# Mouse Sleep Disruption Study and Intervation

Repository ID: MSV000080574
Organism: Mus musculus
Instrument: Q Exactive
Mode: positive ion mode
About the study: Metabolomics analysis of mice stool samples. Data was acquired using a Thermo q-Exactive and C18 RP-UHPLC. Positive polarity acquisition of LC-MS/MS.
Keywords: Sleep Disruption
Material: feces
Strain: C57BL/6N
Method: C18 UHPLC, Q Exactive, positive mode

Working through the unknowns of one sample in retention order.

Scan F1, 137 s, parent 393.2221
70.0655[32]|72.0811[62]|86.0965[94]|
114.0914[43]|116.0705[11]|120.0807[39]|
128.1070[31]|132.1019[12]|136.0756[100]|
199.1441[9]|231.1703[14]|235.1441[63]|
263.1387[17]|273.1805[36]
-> Best ion formula, uncertain: C17H33N2O8+. This scan alone may not settle the call.
Assigned peaks: 70.0655 = C4H8N+ | 72.0811 = C4H10N+ | 86.0965 = C5H12N+ | 114.0914 = C6H12NO+ | 116.0705 = C5H10NO2+ | 128.1070 = C7H14NO+ | 132.1019 = C6H14NO2+ | 136.0756 = C8H10NO+ | 199.1441 = C10H19N2O2+ | 231.1703 = C11H23N2O3+ | 263.1387 = C14H19N2O3+ | 273.1805 = C13H25N2O4+

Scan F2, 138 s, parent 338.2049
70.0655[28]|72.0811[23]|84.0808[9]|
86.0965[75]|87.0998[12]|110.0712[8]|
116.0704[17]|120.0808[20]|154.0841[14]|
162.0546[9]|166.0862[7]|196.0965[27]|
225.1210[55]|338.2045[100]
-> Ion C15H29N3NaO4+, likely [M+Na]+ of C15H29N3O4; structure open.
Assigned peaks: 70.0655 = C4H8N+ | 72.0811 = C4H10N+ | 84.0808 = C5H10N+ | 86.0965 = C5H12N+ | 110.0712 = C5H8N3+ | 116.0704 = C5H10NO2+ | 154.0841 = C6H13NNaO2+ | 162.0546 = C9H8NO2+ | 166.0862 = C9H12NO2+ | 196.0965 = C10H14NO3+ | 225.1210 = C9H18N2NaO3+ | 338.2045 = precursor

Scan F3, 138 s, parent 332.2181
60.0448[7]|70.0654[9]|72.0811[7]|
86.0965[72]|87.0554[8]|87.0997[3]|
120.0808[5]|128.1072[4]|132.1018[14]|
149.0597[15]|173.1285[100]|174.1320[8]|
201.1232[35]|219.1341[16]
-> [M+H]+ of C15H29N3O5; a weak lead is Leu-Ser-Ile, CCC(C)C(NC(=O)C(CO)NC(=O)C(N)CC(C)C)C(=O)O or something close to it.
Ranked candidates for C15H29N3O5 [M+H]+: 11% Ile-Ser-Ile, CCC(C)C(N)C(=O)NC(CO)C(=O)NC(C(=O)O)C(C)CC | 6% Leu-Ser-Leu, CC(C)CC(N)C(=O)NC(CO)C(=O)NC(CC(C)C)C(=O)O | 4% Ile-Ser-Leu, CCC(C)C(N)C(=O)NC(CO)C(=O)NC(CC(C)C)C(=O)O | 4% Leu-Ser-Ile, CCC(C)C(NC(=O)C(CO)NC(=O)C(N)CC(C)C)C(=O)O | 75% other
Assigned peaks: 60.0448 = C2H6NO+ | 70.0654 = C4H8N+ | 72.0811 = C4H10N+ | 86.0965 = C5H12N+ | 87.0554 = C3H7N2O+ | 128.1072 = C7H14NO+ | 132.1018 = C6H14NO2+ | 149.0597 = C9H9O2+ | 173.1285 = C8H17N2O2+ | 201.1232 = C9H17N2O3+ | 219.1341 = C9H19N2O4+

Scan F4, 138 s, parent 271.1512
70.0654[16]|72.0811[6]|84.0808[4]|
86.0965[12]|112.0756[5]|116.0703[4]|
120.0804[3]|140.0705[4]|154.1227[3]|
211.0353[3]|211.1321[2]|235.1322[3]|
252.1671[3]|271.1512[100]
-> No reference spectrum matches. Tentative formulas, best first: C8H24N4O4P+ (79% of fragment height). Low-mass fragments fit 86.0965 C5H12N+, 84.0808 C5H10N+, 72.0811 C4H10N+, 70.0654 C4H8N+. Often a marker: 86.0965 (leucine or isoleucine immonium), 84.0808 (lysine or pipecolate immonium), 70.0654 (proline immonium); isomers are possible.

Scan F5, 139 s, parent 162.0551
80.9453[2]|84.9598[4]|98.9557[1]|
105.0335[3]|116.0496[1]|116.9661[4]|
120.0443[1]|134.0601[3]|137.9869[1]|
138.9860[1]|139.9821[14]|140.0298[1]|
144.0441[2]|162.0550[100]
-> Ion C9H8NO2+, likely [M+H]+ of C9H7NO2; structure open.

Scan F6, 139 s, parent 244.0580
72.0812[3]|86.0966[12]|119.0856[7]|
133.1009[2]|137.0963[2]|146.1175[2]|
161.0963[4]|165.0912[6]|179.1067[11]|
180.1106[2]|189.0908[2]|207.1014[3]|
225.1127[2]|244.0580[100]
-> The ion is C11H11NNaO4+. This ion alone may not settle the call.

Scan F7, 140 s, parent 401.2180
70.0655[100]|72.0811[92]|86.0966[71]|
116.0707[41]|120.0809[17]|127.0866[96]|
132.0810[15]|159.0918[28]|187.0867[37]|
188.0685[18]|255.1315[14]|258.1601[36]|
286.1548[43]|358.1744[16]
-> [M+H]+ of C21H28N4O4; a weak lead is CC(C)C(N)C(=O)NC(Cc1c[nH]c2ccccc12)C(=O)N1CCCC1C(=O)O or something close to it. Class: Carboxylic acids and derivatives.
Ranked candidates for C21H28N4O4 [M+H]+: 14% CC(C)C(N)C(=O)NC(Cc1c[nH]c2ccccc12)C(=O)N1CCCC1C(=O)O | 86% other
Assigned peaks: 70.0655 = C4H8N+ | 72.0811 = C4H10N+ | 86.0966 = C5H12N+ | 116.0707 = C5H10NO2+ | 127.0866 = C6H11N2O+ | 132.0810 = C9H10N+ | 159.0918 = C10H11N2+ | 187.0867 = C11H11N2O+ | 188.0685 = C9H8N4O+• | 258.1601 = C15H20N3O+ | 286.1548 = C16H20N3O2+ | 358.1744 = C19H24N3O4+

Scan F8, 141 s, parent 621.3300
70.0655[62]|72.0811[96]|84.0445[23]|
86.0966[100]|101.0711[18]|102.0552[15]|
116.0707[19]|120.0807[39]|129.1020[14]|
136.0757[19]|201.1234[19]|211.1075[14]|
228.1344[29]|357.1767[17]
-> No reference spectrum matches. No confident formula. Low-mass fragments fit 116.0707 C5H10NO2+, 102.0552 C4H8NO2+, 101.0711 C4H9N2O+, 86.0966 C5H12N+, 84.0445 C4H6NO+, 72.0811 C4H10N+, 70.0655 C4H8N+. Often a marker: 86.0966 (leucine or isoleucine immonium), 84.0445 (glutamate or glutamine fragment), 70.0655 (proline immonium); isomers are possible.

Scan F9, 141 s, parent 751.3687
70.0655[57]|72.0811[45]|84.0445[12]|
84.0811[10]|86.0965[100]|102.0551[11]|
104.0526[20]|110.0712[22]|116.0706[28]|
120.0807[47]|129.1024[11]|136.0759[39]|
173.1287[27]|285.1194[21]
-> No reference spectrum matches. No confident formula. Low-mass fragments fit 116.0706 C5H10NO2+, 102.0551 C4H8NO2+, 86.0965 C5H12N+, 84.0811 C5H10N+, 84.0445 C4H6NO+, 72.0811 C4H10N+, 70.0655 C4H8N+. Often a marker: 86.0965 (leucine or isoleucine immonium), 70.0655 (proline immonium); isomers are possible.

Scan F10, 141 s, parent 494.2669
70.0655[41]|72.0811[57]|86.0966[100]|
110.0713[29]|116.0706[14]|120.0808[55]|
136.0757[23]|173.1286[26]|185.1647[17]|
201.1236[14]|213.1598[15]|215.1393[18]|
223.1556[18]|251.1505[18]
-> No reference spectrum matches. No confident formula. Low-mass fragments fit 116.0706 C5H10NO2+, 86.0966 C5H12N+, 72.0811 C4H10N+, 70.0655 C4H8N+. Often a marker: 86.0966 (leucine or isoleucine immonium), 70.0655 (proline immonium); isomers are possible.

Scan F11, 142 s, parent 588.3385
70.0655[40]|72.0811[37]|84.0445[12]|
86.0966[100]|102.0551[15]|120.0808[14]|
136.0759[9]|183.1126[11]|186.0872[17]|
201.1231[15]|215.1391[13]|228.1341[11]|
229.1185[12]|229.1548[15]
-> Ion C26H47N6O9+, likely [M+H]+ of C26H46N6O9; structure open. What was isolated is the M+1 isotope of that ion.

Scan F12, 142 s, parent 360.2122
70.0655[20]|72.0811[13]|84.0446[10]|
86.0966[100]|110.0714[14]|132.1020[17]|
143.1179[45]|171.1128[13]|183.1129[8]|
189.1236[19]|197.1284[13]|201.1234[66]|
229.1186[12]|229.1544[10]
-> [M+H]+ of C16H29N3O6; a weak lead is Asp-Ile-Leu, CCC(C)C(NC(=O)C(N)CC(=O)O)C(=O)NC(CC(C)C)C(=O)O or something close to it. Class: Polypeptides.
Assigned peaks: 70.0655 = C4H8N+ | 72.0811 = C4H10N+ | 84.0446 = C4H6NO+ | 86.0966 = C5H12N+ | 110.0714 = C5H8N3+ | 132.1020 = C6H14NO2+ | 143.1179 = C7H15N2O+ | 171.1128 = C8H15N2O2+ | 183.1129 = C9H15N2O2+ | 189.1236 = C8H17N2O3+ | 197.1284 = C10H17N2O2+ | 201.1234 = C9H17N2O3+ | 229.1186 = C10H17N2O4+ | 229.1544 = C11H21N2O3+

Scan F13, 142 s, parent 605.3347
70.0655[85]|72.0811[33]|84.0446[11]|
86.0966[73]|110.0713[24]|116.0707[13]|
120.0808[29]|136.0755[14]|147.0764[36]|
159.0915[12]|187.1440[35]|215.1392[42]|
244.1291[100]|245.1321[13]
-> Best ion formula, uncertain: C27H49N4O11+. This scan alone may not settle the call.
Assigned peaks: 70.0655 = C4H8N+ | 72.0811 = C4H10N+ | 84.0446 = C4H6NO+ | 86.0966 = C5H12N+ | 110.0713 = C5H8N3+ | 116.0707 = C5H10NO2+ | 136.0755 = C8H10NO+ | 147.0764 = C5H11N2O3+ | 159.0915 = C10H11N2+ | 187.1440 = C9H19N2O2+ | 215.1392 = C10H19N2O3+ | 244.1291 = C10H18N3O4+

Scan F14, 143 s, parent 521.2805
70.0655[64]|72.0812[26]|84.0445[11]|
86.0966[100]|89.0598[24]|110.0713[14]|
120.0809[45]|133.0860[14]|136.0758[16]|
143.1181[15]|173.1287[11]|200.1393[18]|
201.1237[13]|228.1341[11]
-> Best ion formula, uncertain: C22H41N4O10+. This ion alone may not settle the call.
Assigned peaks: 70.0655 = C4H8N+ | 72.0812 = C4H10N+ | 84.0445 = C4H6NO+ | 86.0966 = C5H12N+ | 89.0598 = C4H9O2+ | 110.0713 = C5H8N3+ | 133.0860 = C6H13O3+ | 136.0758 = C8H10NO+ | 143.1181 = C7H15N2O+ | 173.1287 = C8H17N2O2+ | 200.1393 = C9H18N3O2+ | 201.1237 = C9H17N2O3+ | 228.1341 = C10H18N3O3+

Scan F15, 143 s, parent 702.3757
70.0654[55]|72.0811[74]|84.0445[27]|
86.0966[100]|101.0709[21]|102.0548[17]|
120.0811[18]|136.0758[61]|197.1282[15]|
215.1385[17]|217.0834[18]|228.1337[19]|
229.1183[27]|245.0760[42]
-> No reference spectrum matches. No confident formula. Low-mass fragments fit 102.0548 C4H8NO2+, 101.0709 C4H9N2O+, 86.0966 C5H12N+, 84.0445 C4H6NO+, 72.0811 C4H10N+, 70.0654 C4H8N+. Often a marker: 86.0966 (leucine or isoleucine immonium), 84.0445 (glutamate or glutamine fragment), 70.0654 (proline immonium); isomers are possible.

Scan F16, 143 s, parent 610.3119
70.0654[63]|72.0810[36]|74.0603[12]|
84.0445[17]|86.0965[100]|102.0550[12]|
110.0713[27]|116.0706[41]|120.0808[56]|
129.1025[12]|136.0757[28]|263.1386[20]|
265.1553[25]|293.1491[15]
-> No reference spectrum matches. No confident formula. Low-mass fragments fit 116.0706 C5H10NO2+, 102.0550 C4H8NO2+, 86.0965 C5H12N+, 84.0445 C4H6NO+, 74.0603 C3H8NO+, 72.0810 C4H10N+, 70.0654 C4H8N+. Often a marker: 86.0965 (leucine or isoleucine immonium), 84.0445 (glutamate or glutamine fragment), 70.0654 (proline immonium); isomers are possible.

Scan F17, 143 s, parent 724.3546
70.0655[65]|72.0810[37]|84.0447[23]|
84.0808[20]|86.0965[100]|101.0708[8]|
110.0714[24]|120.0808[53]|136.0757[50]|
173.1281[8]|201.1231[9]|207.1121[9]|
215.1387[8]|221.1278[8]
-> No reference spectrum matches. No confident formula. Low-mass fragments fit 101.0708 C4H9N2O+, 86.0965 C5H12N+, 84.0808 C5H10N+, 84.0447 C4H6NO+, 72.0810 C4H10N+, 70.0655 C4H8N+. Often a marker: 86.0965 (leucine or isoleucine immonium), 84.0808 (lysine or pipecolate immonium), 84.0447 (glutamate or glutamine fragment); isomers are possible.

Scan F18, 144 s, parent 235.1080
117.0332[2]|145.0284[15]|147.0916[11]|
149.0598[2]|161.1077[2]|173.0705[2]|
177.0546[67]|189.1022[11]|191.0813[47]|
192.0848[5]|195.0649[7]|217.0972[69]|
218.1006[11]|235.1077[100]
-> Tentatively 4-(2-hydroxyethyl)-6,7-dimethyl-1H-quinoxaline-2,3-dione, Cc1cc2[nH]c(=O)c(=O)n(CCO)c2cc1C (C12H14N2O3, [M+H]+).
Ranked candidates for C12H14N2O3 [M+H]+: 60% 4-(2-hydroxyethyl)-6,7-dimethyl-1H-quinoxaline-2,3-dione, Cc1cc2[nH]c(=O)c(=O)n(CCO)c2cc1C | 6% 6-methyl-4-morpholin-4-yl-1H-furo[3,4-c]pyridin-3-one, Cc1cc2c(c(N3CCOCC3)n1)C(=O)OC2 | 34% other
Assigned peaks: 145.0284 = C9H5O2+ | 147.0916 = C9H11N2+ | 177.0546 = C10H9O3+ | 189.1022 = C11H13N2O+ | 191.0813 = C10H11N2O2+ | 217.0972 = C12H13N2O2+ | 235.1077 = precursor

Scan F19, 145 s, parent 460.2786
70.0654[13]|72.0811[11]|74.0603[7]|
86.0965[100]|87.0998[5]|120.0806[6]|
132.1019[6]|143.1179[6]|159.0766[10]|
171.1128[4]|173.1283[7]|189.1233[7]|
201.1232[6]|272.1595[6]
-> Best ion formula, uncertain: C20H38N5O7+. This scan alone may not settle the call.
Assigned peaks: 70.0654 = C4H8N+ | 72.0811 = C4H10N+ | 74.0603 = C3H8NO+ | 86.0965 = C5H12N+ | 132.1019 = C6H14NO2+ | 143.1179 = C7H15N2O+ | 159.0766 = C6H11N2O3+ | 171.1128 = C8H15N2O2+ | 173.1283 = C8H17N2O2+ | 189.1233 = C8H17N2O3+ | 201.1232 = C9H17N2O3+ | 272.1595 = C12H22N3O4+

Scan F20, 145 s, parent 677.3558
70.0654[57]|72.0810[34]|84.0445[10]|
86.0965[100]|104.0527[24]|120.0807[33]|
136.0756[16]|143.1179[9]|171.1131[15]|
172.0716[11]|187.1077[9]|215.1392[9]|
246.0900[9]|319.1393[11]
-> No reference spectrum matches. No confident formula. Low-mass fragments fit 86.0965 C5H12N+, 84.0445 C4H6NO+, 72.0810 C4H10N+, 70.0654 C4H8N+. Often a marker: 86.0965 (leucine or isoleucine immonium), 70.0654 (proline immonium); isomers are possible.

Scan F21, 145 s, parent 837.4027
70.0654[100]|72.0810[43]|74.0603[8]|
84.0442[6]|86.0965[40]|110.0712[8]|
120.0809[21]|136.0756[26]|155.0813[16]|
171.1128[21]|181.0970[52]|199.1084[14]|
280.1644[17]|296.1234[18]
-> Best ion formula, uncertain: C40H58N6NaO12+. This ion alone may not settle the call.
Assigned peaks: 70.0654 = C4H8N+ | 72.0810 = C4H10N+ | 74.0603 = C3H8NO+ | 84.0442 = C4H6NO+ | 86.0965 = C5H12N+ | 110.0712 = C5H8N3+ | 136.0756 = C8H10NO+ | 155.0813 = C7H11N2O2+ | 171.1128 = C8H15N2O2+ | 181.0970 = C9H13N2O2+

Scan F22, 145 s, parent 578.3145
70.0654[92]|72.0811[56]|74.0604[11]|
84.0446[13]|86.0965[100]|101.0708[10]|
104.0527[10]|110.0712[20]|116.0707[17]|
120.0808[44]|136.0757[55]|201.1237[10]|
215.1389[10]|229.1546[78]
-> Best ion formula, uncertain: C28H44N5O8+. This scan alone may not settle the call.
Assigned peaks: 70.0654 = C4H8N+ | 72.0811 = C4H10N+ | 74.0604 = C3H8NO+ | 84.0446 = C4H6NO+ | 86.0965 = C5H12N+ | 101.0708 = C4H9N2O+ | 110.0712 = C5H8N3+ | 116.0707 = C5H10NO2+ | 136.0757 = C8H10NO+ | 201.1237 = C9H17N2O3+ | 215.1389 = C10H19N2O3+ | 229.1546 = C11H21N2O3+

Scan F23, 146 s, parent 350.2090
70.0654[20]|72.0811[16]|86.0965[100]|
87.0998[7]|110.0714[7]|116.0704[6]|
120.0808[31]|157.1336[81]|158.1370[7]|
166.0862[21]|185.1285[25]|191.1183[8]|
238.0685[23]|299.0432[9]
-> Ion C18H28N3O4+, likely [M+H]+ of C18H27N3O4; structure open. Class: Polypeptides.
Ranked candidates for C18H27N3O4 [M+H]+: 8% Ala-Ile-Phe, CCC(C)C(NC(=O)C(C)N)C(=O)NC(Cc1ccccc1)C(=O)O | 5% Leu-Ala-Phe, CC(C)CC(N)C(=O)NC(C)C(=O)NC(Cc1ccccc1)C(=O)O | 87% other
Assigned peaks: 70.0654 = C4H8N+ | 72.0811 = C4H10N+ | 86.0965 = C5H12N+ | 110.0714 = C5H8N3+ | 116.0704 = C5H10NO2+ | 157.1336 = C8H17N2O+ | 166.0862 = C9H12NO2+ | 185.1285 = C9H17N2O2+ | 191.1183 = C11H15N2O+

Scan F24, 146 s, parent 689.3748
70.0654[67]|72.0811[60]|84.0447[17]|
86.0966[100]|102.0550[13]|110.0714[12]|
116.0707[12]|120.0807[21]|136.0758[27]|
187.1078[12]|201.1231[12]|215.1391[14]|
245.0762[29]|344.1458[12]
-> Best ion formula, uncertain: C30H53N6O12+.
Assigned peaks: 70.0654 = C4H8N+ | 72.0811 = C4H10N+ | 84.0447 = C4H6NO+ | 86.0966 = C5H12N+ | 102.0550 = C4H8NO2+ | 110.0714 = C5H8N3+ | 116.0707 = C5H10NO2+ | 136.0758 = C8H10NO+ | 187.1078 = C8H15N2O3+ | 201.1231 = C9H17N2O3+ | 215.1391 = C10H19N2O3+ | 245.0762 = C9H13N2O6+

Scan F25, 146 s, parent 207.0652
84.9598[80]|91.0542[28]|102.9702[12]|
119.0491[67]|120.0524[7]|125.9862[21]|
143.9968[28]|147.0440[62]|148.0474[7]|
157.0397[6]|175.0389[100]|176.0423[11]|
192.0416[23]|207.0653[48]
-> Tentatively Sinapic acid, COc1cc(C=CC(=O)O)cc(OC)c1O (C11H12O5, [M+H-H2O]+). Class: Cinnamic acids and derivatives.
Ranked candidates for C11H12O5 [M+H-H2O]+: 67% Sinapic acid, COc1cc(C=CC(=O)O)cc(OC)c1O | 33% other
Assigned peaks: 91.0542 = C7H7+ | 119.0491 = C8H7O+ | 147.0440 = C9H7O2+ | 175.0389 = C10H7O3+ | 192.0416 = C10H8O4+• | 207.0653 = precursor

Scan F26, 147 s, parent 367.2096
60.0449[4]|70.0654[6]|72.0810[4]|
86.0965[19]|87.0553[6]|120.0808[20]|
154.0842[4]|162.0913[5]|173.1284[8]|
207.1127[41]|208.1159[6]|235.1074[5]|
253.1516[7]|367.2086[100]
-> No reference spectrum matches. No confident formula. Low-mass fragments fit 87.0553 C3H7N2O+, 86.0965 C5H12N+, 72.0810 C4H10N+, 70.0654 C4H8N+, 60.0449 C2H6NO+. Often a marker: 86.0965 (leucine or isoleucine immonium); isomers are possible.

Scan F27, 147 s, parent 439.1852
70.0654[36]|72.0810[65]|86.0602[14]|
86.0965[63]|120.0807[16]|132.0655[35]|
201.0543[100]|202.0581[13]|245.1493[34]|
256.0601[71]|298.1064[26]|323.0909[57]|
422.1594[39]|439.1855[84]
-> Ion C24H27N2O6+, likely [M+H]+ of C24H26N2O6; structure open.
Assigned peaks: 70.0654 = C4H8N+ | 72.0810 = C4H10N+ | 86.0602 = C4H8NO+ | 86.0965 = C5H12N+ | 132.0655 = C5H10NO3+ | 201.0543 = C12H9O3+ | 256.0601 = C14H10NO4+ | 298.1064 = C17H16NO4+ | 323.0909 = C19H15O5+ | 422.1594 = C24H24NO6+ | 439.1855 = precursor

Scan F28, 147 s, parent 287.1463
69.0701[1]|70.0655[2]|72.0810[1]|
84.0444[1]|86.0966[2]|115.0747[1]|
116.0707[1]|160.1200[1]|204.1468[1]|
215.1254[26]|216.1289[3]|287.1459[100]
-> Ion C12H24NaO6+, likely [M+Na]+ of C12H24O6; structure open. Class: Carboxylic acids and derivatives.
Ranked candidates for C12H24O6 [M+Na]+: 41% 3-[2-[2-(2-propoxyethoxy)ethoxy]ethoxy]propanoic acid, CCCOCCOCCOCCOCCC(=O)O | 4% CC(O)COC(C)COC(C)COC(C)C(=O)O (in silico) | 55% other
Assigned peaks: 215.1254 = C9H20NaO4+ | 287.1459 = precursor

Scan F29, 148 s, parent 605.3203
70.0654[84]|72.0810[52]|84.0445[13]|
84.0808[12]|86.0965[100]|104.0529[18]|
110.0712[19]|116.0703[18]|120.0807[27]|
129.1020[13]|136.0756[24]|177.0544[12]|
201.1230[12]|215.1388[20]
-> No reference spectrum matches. No confident formula. Low-mass fragments fit 116.0703 C5H10NO2+, 86.0965 C5H12N+, 84.0808 C5H10N+, 84.0445 C4H6NO+, 72.0810 C4H10N+, 70.0654 C4H8N+. Often a marker: 86.0965 (leucine or isoleucine immonium), 70.0654 (proline immonium); isomers are possible.
